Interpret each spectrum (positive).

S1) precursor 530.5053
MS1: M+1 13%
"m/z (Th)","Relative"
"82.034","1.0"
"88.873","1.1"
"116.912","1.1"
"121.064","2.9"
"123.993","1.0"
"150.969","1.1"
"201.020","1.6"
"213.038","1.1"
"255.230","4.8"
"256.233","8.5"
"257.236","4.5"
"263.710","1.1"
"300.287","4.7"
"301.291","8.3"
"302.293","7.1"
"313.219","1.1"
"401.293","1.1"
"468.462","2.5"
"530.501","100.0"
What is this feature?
Ion formula probably C32H66NO4+. What was isolated is the M+2 isotope of that ion. Eluted at 8.2 min. Energy setting: 27.

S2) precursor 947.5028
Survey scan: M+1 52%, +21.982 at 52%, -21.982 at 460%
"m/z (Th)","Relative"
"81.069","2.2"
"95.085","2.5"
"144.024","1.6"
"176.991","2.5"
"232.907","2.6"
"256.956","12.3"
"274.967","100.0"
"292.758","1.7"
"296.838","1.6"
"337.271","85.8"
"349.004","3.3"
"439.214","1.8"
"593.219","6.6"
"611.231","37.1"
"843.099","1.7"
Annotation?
[M+Na]+ of C45H82O15P2; a weak lead is CCCCCC=CCC=CCCCCCCCC(=O)OCC(O)COP(=O)(O)OCC(O)COP(=O)(O)OCC(O)COC(=O)CCCCCCCC=CCC=CCCCCC or something close to it. Eluted at 8.4 min. Energy setting: 27.
Possible structures for C45H82O15P2 [M+Na]+ (probability): CCCCCC=CCC=CCCCCCCCC(=O)OCC(O)COP(=O)(O)OCC(O)COP(=O)(O)OCC(O)COC(=O)CCCCCCCC=CCC=CCCCCC (0.65) | something else (0.35)
Peaks: 256.956 = C3H8NaO8P2+ | 274.967 = C3H10NaO9P2+ | 337.271 = C21H37O3+ | 611.231 = C24H46NaO12P2+

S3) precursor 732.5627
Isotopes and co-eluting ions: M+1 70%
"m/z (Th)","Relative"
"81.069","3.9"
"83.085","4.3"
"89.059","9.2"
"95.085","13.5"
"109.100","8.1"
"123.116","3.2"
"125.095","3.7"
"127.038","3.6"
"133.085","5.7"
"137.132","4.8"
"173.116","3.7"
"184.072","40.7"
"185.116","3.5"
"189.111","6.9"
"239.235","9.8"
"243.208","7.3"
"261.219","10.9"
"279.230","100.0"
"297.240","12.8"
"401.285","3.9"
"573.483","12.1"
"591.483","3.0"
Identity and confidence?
Low-mass fragments fit 109.100 C8H13+, 95.085 C7H11+, 89.059 C4H9O2+. Eluted at 8.4 min. Energy setting: 27.

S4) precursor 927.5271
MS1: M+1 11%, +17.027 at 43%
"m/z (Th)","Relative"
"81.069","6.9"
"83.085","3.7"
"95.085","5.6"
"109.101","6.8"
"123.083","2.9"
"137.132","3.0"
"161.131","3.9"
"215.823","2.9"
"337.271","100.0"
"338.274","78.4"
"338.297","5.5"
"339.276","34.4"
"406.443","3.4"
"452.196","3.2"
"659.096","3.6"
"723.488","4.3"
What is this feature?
Ion formula probably C45H83O15P2+. What was isolated is the M+2 isotope of that ion. Eluted at 8.4 min. Energy setting: 27.

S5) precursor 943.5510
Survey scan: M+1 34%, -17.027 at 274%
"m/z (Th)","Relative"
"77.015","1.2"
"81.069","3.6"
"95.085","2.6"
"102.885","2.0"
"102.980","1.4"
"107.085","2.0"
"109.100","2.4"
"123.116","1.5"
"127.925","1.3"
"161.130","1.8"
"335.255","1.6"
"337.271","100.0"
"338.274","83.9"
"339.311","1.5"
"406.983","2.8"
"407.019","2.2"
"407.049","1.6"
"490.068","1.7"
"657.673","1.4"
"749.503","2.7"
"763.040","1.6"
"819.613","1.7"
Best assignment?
Ion formula probably C47H75N8O12+. The call may need more than this one scan. Eluted at 8.2 min. Energy setting: 27.
Peaks: 337.271 = C21H37O3+ | 338.274 = C14H36N5O4+

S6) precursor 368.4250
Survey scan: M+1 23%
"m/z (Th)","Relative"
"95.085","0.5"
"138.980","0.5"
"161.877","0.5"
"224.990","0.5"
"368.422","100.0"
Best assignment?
Ion formula probably C25H54N+. Eluted at 8.2 min. Energy setting: 27.

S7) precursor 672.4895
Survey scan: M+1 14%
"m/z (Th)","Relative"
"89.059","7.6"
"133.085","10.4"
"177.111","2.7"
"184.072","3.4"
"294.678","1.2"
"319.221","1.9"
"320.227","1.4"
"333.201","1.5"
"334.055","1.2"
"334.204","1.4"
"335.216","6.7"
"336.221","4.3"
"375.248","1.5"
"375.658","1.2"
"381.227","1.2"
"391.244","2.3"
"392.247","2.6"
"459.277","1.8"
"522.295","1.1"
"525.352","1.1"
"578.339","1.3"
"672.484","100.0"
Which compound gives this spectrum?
Low-mass fragments fit 133.085 C6H13O3+, 89.059 C4H9O2+. Eluted at 8.4 min. Energy setting: 27.

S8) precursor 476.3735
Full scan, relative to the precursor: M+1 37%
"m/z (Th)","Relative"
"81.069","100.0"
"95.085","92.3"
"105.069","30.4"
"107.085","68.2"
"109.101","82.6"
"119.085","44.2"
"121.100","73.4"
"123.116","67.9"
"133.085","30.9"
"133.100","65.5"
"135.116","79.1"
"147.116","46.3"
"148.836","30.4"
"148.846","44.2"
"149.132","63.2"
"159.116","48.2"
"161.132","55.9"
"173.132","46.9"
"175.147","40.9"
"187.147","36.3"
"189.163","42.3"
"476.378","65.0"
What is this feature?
Low-mass fragments fit 173.132 C13H17+, 161.132 C12H17+, 159.116 C12H15+, 149.132 C11H17+, 147.116 C11H15+, 135.116 C10H15+, 133.100 C10H13+, 133.085 C6H13O3+, 123.116 C9H15+, 121.100 C9H13+, 119.085 C9H11+, 109.101 C8H13+, 107.085 C8H11+, 105.069 C8H9+, 95.085 C7H11+, 81.069 C6H9+. Eluted at 8.3 min. Energy setting: 27.

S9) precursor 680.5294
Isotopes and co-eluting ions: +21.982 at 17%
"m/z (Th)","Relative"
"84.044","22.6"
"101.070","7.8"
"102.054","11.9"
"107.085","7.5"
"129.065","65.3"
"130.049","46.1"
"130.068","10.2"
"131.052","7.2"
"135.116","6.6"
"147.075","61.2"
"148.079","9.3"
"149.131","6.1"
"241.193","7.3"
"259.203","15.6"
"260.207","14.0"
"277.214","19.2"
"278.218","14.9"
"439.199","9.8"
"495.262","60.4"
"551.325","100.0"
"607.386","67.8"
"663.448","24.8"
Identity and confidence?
Low-mass fragments fit 149.131 C11H17+, 147.075 C5H11N2O3+, 135.116 C10H15+, 130.049 C5H8NO3+, 129.065 C5H9N2O2+, 107.085 C8H11+, 102.054 C4H8NO2+, 101.070 C4H9N2O+, 84.044 C4H6NO+. Eluted at 8.3 min. Energy setting: 27.

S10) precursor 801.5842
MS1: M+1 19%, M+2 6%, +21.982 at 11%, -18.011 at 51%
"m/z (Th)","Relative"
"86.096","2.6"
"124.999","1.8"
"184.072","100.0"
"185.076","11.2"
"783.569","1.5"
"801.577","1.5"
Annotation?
Likely the lipid PC 36:3;O (C44H82NO9P, [M+H]+). What was isolated is the M+1 isotope of that ion. Eluted at 8.4 min. Energy setting: 27.

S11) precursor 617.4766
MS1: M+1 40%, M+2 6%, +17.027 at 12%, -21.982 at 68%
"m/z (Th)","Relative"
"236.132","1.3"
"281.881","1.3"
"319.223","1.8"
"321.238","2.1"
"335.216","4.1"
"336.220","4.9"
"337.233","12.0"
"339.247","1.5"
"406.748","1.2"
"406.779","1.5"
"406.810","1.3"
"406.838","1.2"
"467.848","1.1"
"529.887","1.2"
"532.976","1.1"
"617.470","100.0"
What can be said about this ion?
Ion formula probably C36H66NaO6+. Another ion of the same compound would help confirm this. Eluted at 8.3 min. Energy setting: 27.
Peaks: 319.223 = C18H32NaO3+ | 321.238 = C18H34NaO3+ | 335.216 = C18H32NaO4+ | 337.233 = C18H34NaO4+ | 617.470 = C36H66NaO6+ (precursor)

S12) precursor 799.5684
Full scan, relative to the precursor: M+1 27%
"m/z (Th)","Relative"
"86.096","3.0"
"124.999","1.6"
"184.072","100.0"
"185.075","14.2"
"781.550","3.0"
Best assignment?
Lipid PC 36:4;O (C44H80NO9P, [M+H]+); chains and positions are not fixed. What was isolated is the M+1 isotope of that ion. Eluted at 8.2 min. Energy setting: 27.

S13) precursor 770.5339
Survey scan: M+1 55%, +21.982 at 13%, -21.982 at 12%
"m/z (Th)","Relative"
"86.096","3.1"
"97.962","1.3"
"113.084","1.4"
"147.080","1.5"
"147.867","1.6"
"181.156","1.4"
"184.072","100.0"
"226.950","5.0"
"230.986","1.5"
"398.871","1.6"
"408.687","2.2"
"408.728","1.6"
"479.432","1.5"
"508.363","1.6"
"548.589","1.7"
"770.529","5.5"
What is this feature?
Likely the lipid PC 34:4;O (C42H76NO9P, [M+H]+). Eluted at 8.2 min. Energy setting: 27.
Peaks: 184.072 = C5H15NO4P+ | 770.529 = C42H77NO9P+ (precursor)

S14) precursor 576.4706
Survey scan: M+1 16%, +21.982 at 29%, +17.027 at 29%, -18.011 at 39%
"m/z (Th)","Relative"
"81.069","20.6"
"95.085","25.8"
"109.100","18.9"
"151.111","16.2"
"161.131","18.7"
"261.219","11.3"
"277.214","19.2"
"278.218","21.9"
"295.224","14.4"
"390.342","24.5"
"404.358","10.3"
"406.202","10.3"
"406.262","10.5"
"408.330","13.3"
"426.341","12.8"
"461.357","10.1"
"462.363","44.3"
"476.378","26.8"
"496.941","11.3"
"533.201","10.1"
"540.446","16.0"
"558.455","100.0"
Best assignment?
Ion formula probably C36H63O5+. What was isolated is the M+1 isotope of that ion. Eluted at 8.3 min. Energy setting: 27.

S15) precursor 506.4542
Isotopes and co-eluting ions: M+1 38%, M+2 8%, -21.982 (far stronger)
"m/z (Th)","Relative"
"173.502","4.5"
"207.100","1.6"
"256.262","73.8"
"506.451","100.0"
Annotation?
The ion is C30H61NNaO3+. Another ion of the same compound would help confirm this. Eluted at 8.4 min. Energy setting: 27.
Peaks: 256.262 = C16H34NO+ | 506.451 = C30H61NNaO3+ (precursor)

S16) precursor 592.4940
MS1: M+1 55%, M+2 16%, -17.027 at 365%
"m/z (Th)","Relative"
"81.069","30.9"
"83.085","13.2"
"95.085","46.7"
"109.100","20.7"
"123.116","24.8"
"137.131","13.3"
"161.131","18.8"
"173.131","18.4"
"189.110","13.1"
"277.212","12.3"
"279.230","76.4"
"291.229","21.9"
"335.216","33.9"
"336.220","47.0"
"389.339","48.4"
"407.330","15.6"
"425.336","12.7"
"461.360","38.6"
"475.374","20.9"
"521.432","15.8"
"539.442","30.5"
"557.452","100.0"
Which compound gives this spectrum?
Ion C36H66NO5+, likely [M+NH4]+ of C36H62O5; structure open. Eluted at 8.4 min. Energy setting: 27.
Possible structures for C36H62O5 [M+NH4]+ (probability): O=C(O)CCCCCCCC=CCC=CCCCCCOCCCCCC=CCC=CCCCCCCCC(=O)O (in silico) (0.05) | CCC=CCC=CCC(O)CCCCCCCCC(=O)OC(CC=CCC=CCC)CCCCCCCCC(=O)O (0.05) | something else (0.90)
Peaks: 81.069 = C6H9+ | 83.085 = C6H11+ | 95.085 = C7H11+ | 109.100 = C8H13+ | 123.116 = C9H15+ | 137.131 = C10H17+ | 161.131 = C12H17+ | 173.131 = C13H17+ | 189.110 = C9H17O4+ | 279.230 = C18H31O2+ | 291.229 = C19H31O2+ | 389.339 = C26H45O2+ | 461.360 = C29H49O4+ (C7H17NO lost) | 475.374 = C30H51O4+ (C6H15NO lost) | 521.432 = C36H57O2+ (H9NO3 lost) | 539.442 = C36H59O3+ (2 H2O + NH3 lost) | 557.452 = C36H61O4+ (H2O + NH3 lost)

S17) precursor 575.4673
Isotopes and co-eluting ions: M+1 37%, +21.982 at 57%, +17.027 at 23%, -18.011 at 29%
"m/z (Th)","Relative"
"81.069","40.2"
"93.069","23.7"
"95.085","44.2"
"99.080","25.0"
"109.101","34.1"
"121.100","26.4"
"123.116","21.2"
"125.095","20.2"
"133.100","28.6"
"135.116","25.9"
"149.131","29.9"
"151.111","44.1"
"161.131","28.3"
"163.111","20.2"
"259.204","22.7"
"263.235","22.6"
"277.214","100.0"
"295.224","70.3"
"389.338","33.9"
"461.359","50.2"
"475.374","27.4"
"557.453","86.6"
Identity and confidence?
Ion formula probably C36H63O5+. A better scan would help confirm this. Eluted at 8.5 min. Energy setting: 27.
Peaks: 81.069 = C6H9+ | 93.069 = C7H9+ | 95.085 = C7H11+ | 99.080 = C6H11O+ | 109.101 = C8H13+ | 121.100 = C9H13+ | 123.116 = C9H15+ | 125.095 = C8H13O+ | 133.100 = C10H13+ | 135.116 = C10H15+ | 149.131 = C11H17+ | 151.111 = C10H15O+ | 161.131 = C12H17+ | 163.111 = C11H15O+ | 259.204 = C18H27O+ | 263.235 = C18H31O+ | 277.214 = C18H29O2+ | 295.224 = C18H31O3+ | 389.338 = C26H45O2+ (C10H18O3 lost) | 461.359 = C29H49O4+ (C7H14O lost) | 475.374 = C30H51O4+ (C6H12O lost) | 557.453 = C36H61O4+ (H2O lost)

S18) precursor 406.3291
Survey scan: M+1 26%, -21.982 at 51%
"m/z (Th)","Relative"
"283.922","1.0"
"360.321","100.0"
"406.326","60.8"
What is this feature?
Ion formula probably C23H45NNaO3+. Eluted at 8.3 min. Energy setting: 27.
Possible structures for C23H45NO3 [M+Na]+ (probability): Serinolamide A, CCCCCCCCCCCCCC=CCCC(=O)N(C)C(CO)COC (0.26) | something else (0.74)
Peaks: 360.321 = C22H43NNaO+ (CH2O2 lost) | 406.326 = C23H45NNaO3+ (precursor)

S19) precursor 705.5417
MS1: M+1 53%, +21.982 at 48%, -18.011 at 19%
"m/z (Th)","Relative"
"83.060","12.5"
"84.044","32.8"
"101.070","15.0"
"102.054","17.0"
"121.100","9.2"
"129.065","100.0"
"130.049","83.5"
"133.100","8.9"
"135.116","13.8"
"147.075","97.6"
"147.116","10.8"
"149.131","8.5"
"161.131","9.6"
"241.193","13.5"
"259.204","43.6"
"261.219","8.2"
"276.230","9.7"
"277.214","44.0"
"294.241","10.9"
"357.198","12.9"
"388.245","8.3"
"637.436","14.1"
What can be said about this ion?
Low-mass fragments fit 161.131 C12H17+, 149.131 C11H17+, 147.116 C11H15+, 147.075 C5H11N2O3+, 135.116 C10H15+, 133.100 C10H13+, 130.049 C5H8NO3+, 129.065 C5H9N2O2+, 121.100 C9H13+, 102.054 C4H8NO2+, 101.070 C4H9N2O+, 84.044 C4H6NO+, 83.060 C4H7N2+. Eluted at 8.4 min. Energy setting: 27.

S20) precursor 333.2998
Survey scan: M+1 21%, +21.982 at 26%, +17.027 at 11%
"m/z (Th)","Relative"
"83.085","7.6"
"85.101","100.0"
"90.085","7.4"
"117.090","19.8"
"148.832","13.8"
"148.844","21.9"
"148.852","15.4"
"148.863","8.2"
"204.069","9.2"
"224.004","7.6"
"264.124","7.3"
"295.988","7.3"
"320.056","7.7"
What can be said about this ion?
Ion formula probably C19H41O4+. Eluted at 8.2 min. Energy setting: 27.
Possible structures for C19H40O4 [M+H]+ (probability): 2-[2-(2-tridecoxyethoxy)ethoxy]ethanol, CCCCCCCCCCCCCOCCOCCOCCO (0.09) | 1-[1-(1-decoxypropan-2-yloxy)propan-2-yloxy]propan-2-ol, CCCCCCCCCCOCC(C)OCC(C)OCC(C)O (0.09) | something else (0.82)
Peaks: 83.085 = C6H11+ | 85.101 = C6H13+ | 117.090 = C6H13O2+

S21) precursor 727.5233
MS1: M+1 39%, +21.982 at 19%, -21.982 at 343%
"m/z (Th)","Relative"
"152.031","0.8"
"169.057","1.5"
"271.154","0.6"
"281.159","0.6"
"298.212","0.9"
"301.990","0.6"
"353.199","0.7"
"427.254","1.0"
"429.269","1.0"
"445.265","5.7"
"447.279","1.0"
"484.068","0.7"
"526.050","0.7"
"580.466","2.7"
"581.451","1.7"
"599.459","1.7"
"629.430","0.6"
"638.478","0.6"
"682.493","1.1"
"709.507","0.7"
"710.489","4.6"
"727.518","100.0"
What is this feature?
Ion formula probably C41H72N2NaO7+. Eluted at 8.4 min. Energy setting: 27.
Peaks: 152.031 = C5H7NNaO3+ | 169.057 = C5H10N2NaO3+ | 271.154 = C15H22NNaO2+• | 298.212 = C18H29NNaO+ | 353.199 = C25H25N2+ | 427.254 = C23H36N2NaO4+ | 429.269 = C23H38N2NaO4+ | 445.265 = C23H38N2NaO5+ | 447.279 = C23H40N2NaO5+ | 580.466 = C36H63NNaO3+ (C5H9NO4 lost) | 709.507 = C41H70N2NaO6+ (H2O lost) | 727.518 = C41H72N2NaO7+ (precursor)

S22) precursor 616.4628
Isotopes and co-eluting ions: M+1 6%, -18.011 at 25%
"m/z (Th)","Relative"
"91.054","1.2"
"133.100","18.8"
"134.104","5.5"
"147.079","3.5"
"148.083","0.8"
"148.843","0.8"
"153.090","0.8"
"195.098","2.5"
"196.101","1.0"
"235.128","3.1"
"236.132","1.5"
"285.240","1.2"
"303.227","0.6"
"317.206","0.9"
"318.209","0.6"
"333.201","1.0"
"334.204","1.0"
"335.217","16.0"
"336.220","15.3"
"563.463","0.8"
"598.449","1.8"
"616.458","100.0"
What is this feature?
Ion C36H64NaO6+, likely [M+Na]+ of C36H64O6; structure open. What was isolated is the M+1 isotope of that ion. Eluted at 8.4 min. Energy setting: 27.

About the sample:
Organism or sample type: Helicoverpa armigera
Acquired on: Thermo Fusion Tribrid Orbitrap
Run details: method: positive mode; material: whole larvae; medium: artificial diet; time: late response (48 h); treatment: artificial diet with rCanPI-7 protease inhibitor; chromatography: Reversed phase; ACQUITY UPLC HSS T3 (100 x 2.1mm,1.8um)
Study: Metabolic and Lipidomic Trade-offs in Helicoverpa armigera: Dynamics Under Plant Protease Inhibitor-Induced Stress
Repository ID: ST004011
